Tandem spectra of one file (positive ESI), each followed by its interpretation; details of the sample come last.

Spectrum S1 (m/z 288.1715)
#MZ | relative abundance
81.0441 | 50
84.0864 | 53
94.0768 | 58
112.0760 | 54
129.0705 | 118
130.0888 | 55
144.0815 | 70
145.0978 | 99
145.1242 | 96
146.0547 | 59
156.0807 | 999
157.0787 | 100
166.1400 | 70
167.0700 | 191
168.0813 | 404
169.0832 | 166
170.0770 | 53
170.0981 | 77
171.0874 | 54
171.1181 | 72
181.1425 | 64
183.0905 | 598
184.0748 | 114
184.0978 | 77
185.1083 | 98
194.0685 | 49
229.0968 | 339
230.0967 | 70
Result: C16H22N3O2+; most likely C16H21N3O2 as [M+H]+. No structure assigned. This scan alone may not settle the call. Retention 2.6 min.
Peak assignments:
m/z 81.0441 C4H5N2+
m/z 112.0760 C6H10NO+ (C10H12N2O lost)
m/z 129.0705 C10H9+ (C6H13N3O2 lost)
m/z 145.0978 C6H13N2O2+ (C10H9N lost)
m/z 156.0807 C11H10N+ (C5H12N2O2 lost)
m/z 168.0813 C12H10N+ (C4H12N2O2 lost)
m/z 183.0905 C12H11N2+ (C4H11NO2 lost)
m/z 184.0748 C12H10NO+ (C4H12N2O lost)
m/z 229.0968 C13H13N2O2+ (C3H9N lost)

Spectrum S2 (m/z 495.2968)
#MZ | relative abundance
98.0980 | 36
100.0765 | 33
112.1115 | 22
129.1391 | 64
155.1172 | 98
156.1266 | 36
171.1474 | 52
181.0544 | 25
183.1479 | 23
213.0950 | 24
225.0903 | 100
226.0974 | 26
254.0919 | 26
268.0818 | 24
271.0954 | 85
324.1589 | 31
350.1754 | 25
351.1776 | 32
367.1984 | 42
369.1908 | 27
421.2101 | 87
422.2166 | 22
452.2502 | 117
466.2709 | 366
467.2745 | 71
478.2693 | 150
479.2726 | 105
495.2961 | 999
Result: C28H39N4O4+; most likely C28H38N4O4 as [M+H]+. No structure assigned. Class: Macrolactams. This scan alone may not settle the call. Retention 2.8 min.
Structure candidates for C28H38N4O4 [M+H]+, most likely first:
O=C1CC2NCCCNCCCCN(CCCN1)C(=O)CCc1ccc(O)c(c1)Oc1ccc2cc1 (in silico) (0.16)
other (0.84)
Peak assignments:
m/z 100.0765 C5H10NO+
m/z 112.1115 C7H14N+
m/z 129.1391 C7H17N2+
m/z 155.1172 C8H15N2O+
m/z 183.1479 C10H19N2O+
m/z 225.0903 C15H13O2+
m/z 226.0974 C13H12N3O+
m/z 254.0919 C14H12N3O2+
m/z 271.0954 C16H15O4+
m/z 324.1589 C20H22NO3+ (C8H17N3O lost)
m/z 350.1754 C22H24NO3+ (C6H15N3O lost)
m/z 369.1908 C20H25N4O3+ (C8H14O lost)
m/z 421.2101 C25H29N2O4+ (C3H10N2 lost)
m/z 466.2709 C27H36N3O4+ (CH3N lost)
m/z 478.2693 C28H36N3O4+ (NH3 lost)
m/z 495.2961 C28H39N4O4+ (precursor)

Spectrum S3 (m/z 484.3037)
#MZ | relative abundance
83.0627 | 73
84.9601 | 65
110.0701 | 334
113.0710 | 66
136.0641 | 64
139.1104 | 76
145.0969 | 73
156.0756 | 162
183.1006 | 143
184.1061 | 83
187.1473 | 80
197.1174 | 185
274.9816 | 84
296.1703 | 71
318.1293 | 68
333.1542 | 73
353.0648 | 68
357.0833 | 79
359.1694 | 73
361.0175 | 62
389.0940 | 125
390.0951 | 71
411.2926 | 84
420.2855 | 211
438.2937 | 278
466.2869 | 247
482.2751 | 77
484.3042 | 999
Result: Low-mass fragments fit 145.0969 C6H13N2O2+, 113.0710 C5H9N2O+. No confident formula. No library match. Retention 3.8 min.

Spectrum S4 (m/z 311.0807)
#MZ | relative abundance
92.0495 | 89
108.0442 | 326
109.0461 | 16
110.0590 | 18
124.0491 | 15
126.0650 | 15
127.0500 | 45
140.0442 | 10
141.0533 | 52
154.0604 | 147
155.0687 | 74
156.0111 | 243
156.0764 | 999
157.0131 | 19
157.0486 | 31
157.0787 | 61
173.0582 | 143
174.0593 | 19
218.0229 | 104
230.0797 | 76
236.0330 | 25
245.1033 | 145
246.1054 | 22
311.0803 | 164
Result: [M+H]+ of C12H14N4O4S, probably Sulfadimethoxine, COc1cc(NS(=O)(=O)c2ccc(N)cc2)nc(OC)n1. Class: Benzene and substituted derivatives. Retention 3.8 min.
Structure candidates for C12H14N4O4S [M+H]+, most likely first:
Sulfadimethoxine, COc1cc(NS(=O)(=O)c2ccc(N)cc2)nc(OC)n1 (0.78)
sulphamoprine, COc1cc(OC)nc(NS(=O)(=O)c2ccc(N)cc2)n1 (0.09)
Sulfadoxine, COc1ncnc(NS(=O)(=O)c2ccc(N)cc2)c1OC (0.05)
other (0.08)
Peak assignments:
m/z 92.0495 C6H6N+
m/z 108.0442 C6H6NO+
m/z 127.0500 C5H7N2O2+ (C7H8N2O2S lost)
m/z 154.0604 C6H8N3O2+ (C6H7NO2S lost)
m/z 156.0111 C6H6NO2S+ (C6H9N3O2 lost)
m/z 156.0764 C6H10N3O2+ (C6H5NO2S lost)
m/z 173.0582 C9H7N3O+•
m/z 218.0229 C6H8N3O4S+ (C6H7N lost)
m/z 245.1033 C12H13N4O2+ (H2O2S lost)
m/z 311.0803 C12H15N4O4S+ (precursor)

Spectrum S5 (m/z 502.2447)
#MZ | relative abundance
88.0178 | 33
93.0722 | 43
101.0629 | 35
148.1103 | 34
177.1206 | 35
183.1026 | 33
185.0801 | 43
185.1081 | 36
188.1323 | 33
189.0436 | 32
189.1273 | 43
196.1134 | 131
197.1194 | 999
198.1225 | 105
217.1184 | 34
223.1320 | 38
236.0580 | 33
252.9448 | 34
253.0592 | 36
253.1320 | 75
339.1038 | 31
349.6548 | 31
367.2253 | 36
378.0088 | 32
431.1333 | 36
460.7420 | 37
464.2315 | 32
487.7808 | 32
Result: Best ion formula, uncertain: C27H36NO8+. This scan alone may not settle the call. Retention 4.0 min.
Peak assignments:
m/z 185.0801 C9H13O4+
m/z 189.1273 C13H17O+
m/z 197.1194 C14H15N+•

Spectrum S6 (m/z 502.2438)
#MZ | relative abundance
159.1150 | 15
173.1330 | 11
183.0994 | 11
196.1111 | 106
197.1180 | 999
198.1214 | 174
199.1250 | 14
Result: Best ion formula, uncertain: C27H36NO8+. This scan alone may not settle the call. Retention 4.1 min.

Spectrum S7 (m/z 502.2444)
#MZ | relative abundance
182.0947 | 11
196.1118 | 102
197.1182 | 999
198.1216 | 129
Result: Best ion formula, uncertain: C27H36NO8+. This scan alone may not settle the call. Retention 4.1 min.

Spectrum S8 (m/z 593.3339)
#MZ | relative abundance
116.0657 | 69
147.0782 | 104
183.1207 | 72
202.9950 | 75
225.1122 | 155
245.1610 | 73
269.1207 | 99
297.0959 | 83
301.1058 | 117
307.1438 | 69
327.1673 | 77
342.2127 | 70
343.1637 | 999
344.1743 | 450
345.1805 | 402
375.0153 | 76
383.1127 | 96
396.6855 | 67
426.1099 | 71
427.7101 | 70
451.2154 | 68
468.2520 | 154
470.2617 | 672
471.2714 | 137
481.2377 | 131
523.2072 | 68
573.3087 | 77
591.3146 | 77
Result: C33H45N4O6+; most likely C33H44N4O6 as [M+H]+. No structure assigned. Class: Tetrapyrroles and derivatives. Retention 4.2 min.
Structure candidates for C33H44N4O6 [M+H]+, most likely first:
Urobilinogen, CCC1=C(C)C(Cc2[nH]c(Cc3[nH]c(CC4NC(=O)C(C)=C4CC)c(C)c3CCC(=O)O)c(CCC(=O)O)c2C)NC1=O (0.47)
C=CC1=C(C)C(Cc2[nH]c(Cc3[nH]c(CC4NC(=O)C(C)C4CC)c(C)c3CCC(=O)O)c(CCC(=O)O)c2C)NC1=O (0.03)
other (0.50)
Peak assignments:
m/z 147.0782 C8H9N3+•
m/z 245.1610 C10H21N4O3+
m/z 301.1058 C17H17O5+
m/z 307.1438 C19H19N2O2+
m/z 343.1637 C19H23N2O4+
m/z 344.1743 C22H22N3O+
m/z 345.1805 C19H25N2O4+
m/z 468.2520 C31H34NO3+ (C2H11N3O3 lost)

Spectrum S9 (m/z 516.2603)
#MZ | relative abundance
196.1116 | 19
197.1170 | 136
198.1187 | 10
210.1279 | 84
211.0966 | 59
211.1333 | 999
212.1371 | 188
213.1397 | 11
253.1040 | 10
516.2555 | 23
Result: Best ion formula, uncertain: C28H38NO8+. This scan alone may not settle the call. Retention 4.3 min.
Peak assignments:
m/z 197.1170 C11H17O3+
m/z 210.1279 C15H16N+
m/z 211.0966 C11H15O4+
m/z 211.1333 C12H19O3+
m/z 516.2555 C28H38NO8+ (precursor)

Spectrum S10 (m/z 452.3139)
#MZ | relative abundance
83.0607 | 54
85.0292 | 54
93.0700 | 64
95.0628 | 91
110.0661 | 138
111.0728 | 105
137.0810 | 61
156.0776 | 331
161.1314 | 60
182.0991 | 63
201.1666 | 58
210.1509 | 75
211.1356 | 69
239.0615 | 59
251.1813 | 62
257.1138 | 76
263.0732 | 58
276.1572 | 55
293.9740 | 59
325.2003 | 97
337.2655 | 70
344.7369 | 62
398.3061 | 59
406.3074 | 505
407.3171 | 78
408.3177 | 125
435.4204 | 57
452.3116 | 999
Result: C24H42N3O5+; most likely C24H41N3O5 as [M+H]+. No structure assigned. This scan alone may not settle the call. Retention 4.3 min.
Structure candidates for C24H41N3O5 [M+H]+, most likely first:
O=C(O)CCCCCCCCCCCCCCCCC(=O)NC(Cc1cnc[nH]1)C(=O)O (in silico) (0.10)
O=C(CCCCCCCC1OC1CCCCCCCCO)NC(Cc1cnc[nH]1)C(=O)O (in silico) (0.03)
other (0.87)
Peak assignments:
m/z 83.0607 C4H7N2+
m/z 85.0292 C4H5O2+
m/z 93.0700 C7H9+
m/z 137.0810 C5H13O4+
m/z 161.1314 C12H17+
m/z 211.1356 C15H17N+•
m/z 257.1138 C11H17N2O5+ (C13H25N lost)
m/z 325.2003 C18H29O5+ (C6H13N3 lost)
m/z 406.3074 C23H40N3O3+ (CH2O2 lost)
m/z 452.3116 C24H42N3O5+ (precursor)

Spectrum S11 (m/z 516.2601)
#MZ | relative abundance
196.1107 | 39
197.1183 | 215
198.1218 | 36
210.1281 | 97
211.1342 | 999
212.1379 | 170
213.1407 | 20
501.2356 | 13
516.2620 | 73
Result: Best ion formula, uncertain: C28H38NO8+. This scan alone may not settle the call. Retention 4.3 min.
Peak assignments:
m/z 210.1281 C15H16N+
m/z 211.1342 C15H17N+•
m/z 516.2620 C28H38NO8+ (precursor)

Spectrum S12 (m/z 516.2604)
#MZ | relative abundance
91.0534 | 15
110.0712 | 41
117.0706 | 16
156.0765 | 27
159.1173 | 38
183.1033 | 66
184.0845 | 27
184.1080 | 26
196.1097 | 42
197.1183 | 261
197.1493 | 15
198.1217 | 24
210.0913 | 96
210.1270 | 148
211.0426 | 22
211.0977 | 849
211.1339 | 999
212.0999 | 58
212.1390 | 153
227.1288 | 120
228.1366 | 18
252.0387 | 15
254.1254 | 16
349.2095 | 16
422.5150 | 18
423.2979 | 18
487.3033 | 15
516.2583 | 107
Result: Best ion formula, uncertain: C28H38NO8+. This scan alone may not settle the call. Retention 4.4 min.

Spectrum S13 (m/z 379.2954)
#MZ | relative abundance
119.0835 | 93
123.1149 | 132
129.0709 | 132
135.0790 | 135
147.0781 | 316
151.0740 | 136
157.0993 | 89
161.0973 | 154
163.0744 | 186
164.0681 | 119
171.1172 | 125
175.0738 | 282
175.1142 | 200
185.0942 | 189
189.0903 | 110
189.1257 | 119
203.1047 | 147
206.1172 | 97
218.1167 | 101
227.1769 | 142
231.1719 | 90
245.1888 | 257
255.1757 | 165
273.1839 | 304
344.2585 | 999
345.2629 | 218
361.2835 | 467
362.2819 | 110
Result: Best ion formula, uncertain: C22H39N2O3+. Retention 4.8 min.

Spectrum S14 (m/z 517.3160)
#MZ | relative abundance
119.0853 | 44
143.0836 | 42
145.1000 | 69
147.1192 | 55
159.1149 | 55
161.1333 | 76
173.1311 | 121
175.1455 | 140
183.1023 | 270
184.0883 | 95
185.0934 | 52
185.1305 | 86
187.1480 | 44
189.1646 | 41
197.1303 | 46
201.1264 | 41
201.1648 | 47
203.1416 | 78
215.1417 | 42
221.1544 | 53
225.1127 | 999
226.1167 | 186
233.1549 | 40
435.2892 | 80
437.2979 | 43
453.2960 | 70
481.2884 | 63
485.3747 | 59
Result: C30H45O7+; most likely C30H44O7 as [M+H]+. No structure assigned. This scan alone may not settle the call. Retention 4.9 min.
Peak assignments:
m/z 119.0853 C9H11+
m/z 145.1000 C11H13+
m/z 173.1311 C13H17+
m/z 187.1480 C14H19+
m/z 201.1264 C14H17O+
m/z 215.1417 C15H19O+
m/z 225.1127 C12H17O4+
m/z 435.2892 C29H39O3+ (CH6O4 lost)

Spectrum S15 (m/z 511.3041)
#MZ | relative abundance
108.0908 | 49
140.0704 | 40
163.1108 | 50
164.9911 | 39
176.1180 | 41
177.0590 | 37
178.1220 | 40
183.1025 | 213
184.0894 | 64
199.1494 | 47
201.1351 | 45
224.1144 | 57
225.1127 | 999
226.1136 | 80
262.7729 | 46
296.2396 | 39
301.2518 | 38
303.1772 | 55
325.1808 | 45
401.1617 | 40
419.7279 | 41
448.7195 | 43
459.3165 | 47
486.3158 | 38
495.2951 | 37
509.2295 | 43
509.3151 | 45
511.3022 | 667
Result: Best ion formula, uncertain: C29H44NaO6+. This scan alone may not settle the call. Retention 4.9 min.
Peak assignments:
m/z 163.1108 C11H15O+
m/z 225.1127 C12H17O4+
m/z 303.1772 C13H28NaO6+
m/z 511.3022 C29H44NaO6+ (precursor)

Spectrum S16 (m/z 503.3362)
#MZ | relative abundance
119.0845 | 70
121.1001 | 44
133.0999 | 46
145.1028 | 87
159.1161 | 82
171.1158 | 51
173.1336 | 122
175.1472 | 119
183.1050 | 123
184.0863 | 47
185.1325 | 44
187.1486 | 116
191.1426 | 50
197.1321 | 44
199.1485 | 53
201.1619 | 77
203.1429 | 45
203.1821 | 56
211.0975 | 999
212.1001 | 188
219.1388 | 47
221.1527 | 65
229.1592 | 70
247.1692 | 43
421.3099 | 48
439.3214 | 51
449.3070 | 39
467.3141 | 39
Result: Ion formula C30H47O6+; adduct and structure open. This scan alone may not settle the call. Retention 5.0 min.

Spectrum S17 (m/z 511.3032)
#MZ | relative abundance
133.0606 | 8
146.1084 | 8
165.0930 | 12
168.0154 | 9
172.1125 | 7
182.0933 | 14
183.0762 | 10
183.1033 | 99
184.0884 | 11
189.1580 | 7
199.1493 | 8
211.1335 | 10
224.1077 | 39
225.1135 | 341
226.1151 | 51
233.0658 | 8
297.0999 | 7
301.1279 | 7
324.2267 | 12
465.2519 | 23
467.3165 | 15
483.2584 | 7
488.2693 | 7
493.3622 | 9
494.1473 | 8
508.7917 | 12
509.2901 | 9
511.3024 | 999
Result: Best ion formula, uncertain: C29H44NaO6+. This scan alone may not settle the call. Retention 5.0 min.

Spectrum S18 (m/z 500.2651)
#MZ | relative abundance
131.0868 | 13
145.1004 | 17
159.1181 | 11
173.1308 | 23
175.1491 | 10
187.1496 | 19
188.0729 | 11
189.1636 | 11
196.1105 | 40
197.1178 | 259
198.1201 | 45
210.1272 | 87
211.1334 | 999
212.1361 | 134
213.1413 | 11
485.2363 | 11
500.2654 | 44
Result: Best ion formula, uncertain: C28H38NO7+. This scan alone may not settle the call. Retention 5.1 min.
Peak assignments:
m/z 197.1178 C11H17O3+
m/z 210.1272 C15H16N+
m/z 211.1334 C12H19O3+
m/z 500.2654 C28H38NO7+ (precursor)

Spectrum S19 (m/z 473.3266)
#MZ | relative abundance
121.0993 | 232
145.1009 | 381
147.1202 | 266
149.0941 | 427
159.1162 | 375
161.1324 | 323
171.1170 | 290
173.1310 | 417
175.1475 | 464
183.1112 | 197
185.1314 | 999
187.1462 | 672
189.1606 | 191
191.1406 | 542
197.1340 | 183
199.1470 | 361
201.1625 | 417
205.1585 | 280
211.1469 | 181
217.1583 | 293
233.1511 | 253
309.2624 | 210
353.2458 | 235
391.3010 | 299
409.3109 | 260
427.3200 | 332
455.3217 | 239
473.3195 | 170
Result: C29H45O5+; most likely C29H44O5 as [M+H]+. No structure assigned. Retention 5.2 min.

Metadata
Sample origin: Mus musculus
Instrument: impact
Sample: material: caecum tissue; method: C18 RP-UHPLC, Bruker Maxis Impact, positive ESI; extract: methanol-water (1:1); health: healthy
Dataset: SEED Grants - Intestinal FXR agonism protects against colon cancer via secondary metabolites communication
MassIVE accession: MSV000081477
